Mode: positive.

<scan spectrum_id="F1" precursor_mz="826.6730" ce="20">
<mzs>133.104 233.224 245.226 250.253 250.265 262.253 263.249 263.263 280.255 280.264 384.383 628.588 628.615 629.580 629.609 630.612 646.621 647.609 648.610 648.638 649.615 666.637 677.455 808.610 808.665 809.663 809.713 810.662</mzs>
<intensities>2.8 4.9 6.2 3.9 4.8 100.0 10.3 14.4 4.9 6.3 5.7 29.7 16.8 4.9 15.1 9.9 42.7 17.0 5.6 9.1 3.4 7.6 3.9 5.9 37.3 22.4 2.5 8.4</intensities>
<ion>"" "" "C18H29+" "" "" "C18H32N+" "" "" "" "C18H34NO+" "C24H50NO2+" "C38H78NO5+" "C43H80O2+•" "" "C39H81O5+" "" "" "" "" "" "" "C42H84NO4+" "" "" "C48H90NO8+ (loss of H2O)" "" "" ""</ion>
</scan>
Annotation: Tentatively the lipid HexCer 42:2;O3 (C48H91NO9, [M+H]+). RT = 5.5 min

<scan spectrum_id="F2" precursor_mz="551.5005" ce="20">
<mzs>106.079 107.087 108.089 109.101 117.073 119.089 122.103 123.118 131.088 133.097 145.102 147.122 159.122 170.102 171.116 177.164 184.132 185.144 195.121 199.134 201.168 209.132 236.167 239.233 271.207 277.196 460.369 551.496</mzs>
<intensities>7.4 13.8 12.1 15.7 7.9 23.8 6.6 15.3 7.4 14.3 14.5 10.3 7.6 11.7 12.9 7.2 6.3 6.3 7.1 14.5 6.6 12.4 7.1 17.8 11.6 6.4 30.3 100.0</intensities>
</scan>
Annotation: Fragments with one fitting formula: 171.116 C13H15+, 145.102 C11H13+, 133.097 C5H13N2O2+, 109.101 C8H13+. No confident formula. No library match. RT = 5.5 min

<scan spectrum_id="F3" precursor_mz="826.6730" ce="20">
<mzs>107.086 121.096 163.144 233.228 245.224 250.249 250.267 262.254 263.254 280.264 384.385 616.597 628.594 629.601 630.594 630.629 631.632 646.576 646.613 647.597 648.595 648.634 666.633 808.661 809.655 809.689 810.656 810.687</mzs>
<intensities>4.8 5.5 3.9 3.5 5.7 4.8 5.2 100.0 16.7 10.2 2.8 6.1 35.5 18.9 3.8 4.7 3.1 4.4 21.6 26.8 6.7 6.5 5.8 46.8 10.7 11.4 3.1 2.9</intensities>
<ion>"C8H11+" "" "" "" "" "" "" "C18H32N+" "" "C18H34NO+" "" "" "C46H76+•" "C46H77+" "" "" "" "C41H76NO4+" "C42H80NO3+" "C42H79O4+" "C41H78NO4+" "" "" "" "" "" "" ""</ion>
</scan>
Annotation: Tentatively the lipid HexCer 42:2;O3 (C48H91NO9, [M+H]+). A better scan would help confirm this. RT = 5.5 min

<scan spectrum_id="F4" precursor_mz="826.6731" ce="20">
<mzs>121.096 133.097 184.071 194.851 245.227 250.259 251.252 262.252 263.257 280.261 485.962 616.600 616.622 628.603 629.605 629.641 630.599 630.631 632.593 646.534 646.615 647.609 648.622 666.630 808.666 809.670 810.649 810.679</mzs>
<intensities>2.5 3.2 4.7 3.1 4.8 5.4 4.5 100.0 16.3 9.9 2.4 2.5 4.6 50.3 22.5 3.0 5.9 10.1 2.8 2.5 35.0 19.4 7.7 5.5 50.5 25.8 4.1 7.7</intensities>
<ion>"" "" "" "" "C18H29+" "" "" "C18H32N+" "" "" "" "" "" "C42H78NO2+" "" "" "C45H76N+" "" "" "" "C42H80NO3+" "" "" "" "C48H90NO8+ (loss of H2O)" "C48H91NO8+•" "C47H88NO9+ (loss of CH4)" ""</ion>
</scan>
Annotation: Tentatively the lipid HexCer 42:2;O3 (C48H91NO9, [M+H]+). RT = 5.5 min

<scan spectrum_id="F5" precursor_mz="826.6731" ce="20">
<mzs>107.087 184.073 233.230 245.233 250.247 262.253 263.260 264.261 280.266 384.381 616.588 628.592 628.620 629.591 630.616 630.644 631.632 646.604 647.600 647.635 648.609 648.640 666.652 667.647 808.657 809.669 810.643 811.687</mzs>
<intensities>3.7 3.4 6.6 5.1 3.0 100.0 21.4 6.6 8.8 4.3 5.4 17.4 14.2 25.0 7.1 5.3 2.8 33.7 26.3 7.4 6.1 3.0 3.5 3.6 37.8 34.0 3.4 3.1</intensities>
<ion>"" "" "" "" "" "C18H32N+" "" "" "" "" "C37H78NO5+" "C46H76+•" "" "C45H75N+•" "C42H80NO2+" "" "" "C46H78O+•" "" "C43H83O3+" "C45H78NO+" "" "" "" "" "" "" ""</ion>
</scan>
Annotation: Probably HexCer 42:2;O3, C48H91NO9, as [M+H]+. RT = 5.5 min

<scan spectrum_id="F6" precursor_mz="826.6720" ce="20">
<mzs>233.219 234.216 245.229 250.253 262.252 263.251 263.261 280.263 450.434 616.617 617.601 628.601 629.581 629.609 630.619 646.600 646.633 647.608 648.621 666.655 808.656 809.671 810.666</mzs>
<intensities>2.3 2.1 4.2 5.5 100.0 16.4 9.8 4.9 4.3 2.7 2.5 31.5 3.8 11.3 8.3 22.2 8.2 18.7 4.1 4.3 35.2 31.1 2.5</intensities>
<ion>"" "" "" "C17H32N+" "C18H32N+" "" "" "C18H34NO+" "" "" "" "C42H78NO2+" "" "C39H81O5+" "C42H80NO2+" "C38H80NO6+" "" "" "" "C46H84NO+" "" "C48H91NO8+•" ""</ion>
</scan>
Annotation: Tentatively the lipid HexCer 42:2;O3 (C48H91NO9, [M+H]+). RT = 5.5 min

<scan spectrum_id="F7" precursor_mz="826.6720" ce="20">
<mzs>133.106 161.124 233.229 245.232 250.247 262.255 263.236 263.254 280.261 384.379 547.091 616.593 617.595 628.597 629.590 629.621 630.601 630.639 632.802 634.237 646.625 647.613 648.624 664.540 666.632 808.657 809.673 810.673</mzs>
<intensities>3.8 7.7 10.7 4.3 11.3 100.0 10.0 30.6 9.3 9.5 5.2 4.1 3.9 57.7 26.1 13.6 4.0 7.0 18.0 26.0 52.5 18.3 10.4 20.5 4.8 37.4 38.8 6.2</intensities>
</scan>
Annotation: Best ion formula, uncertain: C48H92NO9+. A better scan would help confirm this. RT = 5.5 min

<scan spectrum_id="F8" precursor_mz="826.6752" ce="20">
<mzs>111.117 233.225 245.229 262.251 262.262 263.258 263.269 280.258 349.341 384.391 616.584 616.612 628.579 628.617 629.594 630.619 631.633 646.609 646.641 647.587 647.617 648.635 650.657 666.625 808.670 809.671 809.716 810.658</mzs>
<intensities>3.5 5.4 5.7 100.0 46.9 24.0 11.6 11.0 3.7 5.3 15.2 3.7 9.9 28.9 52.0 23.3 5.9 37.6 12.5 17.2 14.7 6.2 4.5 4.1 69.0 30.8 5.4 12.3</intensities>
<ion>"" "C17H29+" "" "" "" "" "" "" "" "" "C37H78NO5+" "" "" "C43H80O2+•" "" "C42H80NO2+" "" "" "C47H82+•" "C41H77NO4+•" "" "" "" "" "C48H90NO8+ (loss of H2O)" "" "" "C48H90O9+•"</ion>
</scan>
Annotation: Likely formula C48H91NO9 ([M+H]+, ion C48H92NO9+). Likely class: Sphingolipids. RT = 5.5 min

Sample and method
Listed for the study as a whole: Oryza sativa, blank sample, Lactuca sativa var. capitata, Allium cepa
Mass spectrometer: Waters Xevo G2 Q-Tof
This injection: tissue: fruit; organism: Prunus mume
Study: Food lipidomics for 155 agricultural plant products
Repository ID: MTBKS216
